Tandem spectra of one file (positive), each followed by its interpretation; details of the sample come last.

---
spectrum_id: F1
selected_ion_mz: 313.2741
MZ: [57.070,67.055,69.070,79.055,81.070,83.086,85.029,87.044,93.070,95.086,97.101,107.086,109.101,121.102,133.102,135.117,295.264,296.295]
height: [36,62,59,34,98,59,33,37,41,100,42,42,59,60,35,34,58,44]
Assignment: Tentatively the lipid FA 18:1;O methyl ester (C19H36O3, [M+H]+).
Peak assignments: 57.070 C4H9+; 67.055 C5H7+; 69.070 C5H9+; 79.055 C6H7+; 81.070 C6H9+; 83.086 C6H11+; 85.029 C4H5O2+; 87.044 C4H7O2+; 93.070 C7H9+; 95.086 C7H11+; 97.101 C7H13+; 107.086 C8H11+; 109.101 C8H13+; 121.102 C9H13+ (C10H24O3 lost); 133.102 C10H13+ (C9H24O3 lost); 135.117 C10H15+ (C9H22O3 lost); 295.264 C19H35O2+ (H2O lost)

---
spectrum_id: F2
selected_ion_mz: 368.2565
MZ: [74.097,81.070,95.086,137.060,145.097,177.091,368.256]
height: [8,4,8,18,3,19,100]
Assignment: Likely the lipid NAE 20:5 (C22H35NO2, [M+Na]+). This ion alone may not settle the call.
Peak assignments: 74.097 C4H12N+; 81.070 C6H9+; 95.086 C7H11+; 137.060 C8H9O2+; 177.091 C11H13O2+ (C11H22NNa lost); 368.256 C22H35NNaO2+ (precursor)

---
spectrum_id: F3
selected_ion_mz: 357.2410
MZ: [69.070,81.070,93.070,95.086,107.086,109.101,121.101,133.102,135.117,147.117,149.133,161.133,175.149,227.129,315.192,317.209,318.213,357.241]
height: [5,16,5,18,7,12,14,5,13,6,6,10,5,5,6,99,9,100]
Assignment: Tentative composition C21H34NaO3+. May be an in-source fragment.
Peak assignments: 69.070 C5H9+; 81.070 C6H9+; 93.070 C7H9+; 95.086 C7H11+; 107.086 C8H11+; 109.101 C8H13+; 121.101 C9H13+; 133.102 C10H13+; 135.117 C10H15+; 147.117 C11H15+; 149.133 C11H17+; 161.133 C12H17+ (C9H17NaO3 lost); 175.149 C13H19+ (C8H15NaO3 lost); 317.209 C18H30NaO3+ (C3H4 lost); 357.241 C21H34NaO3+ (precursor)
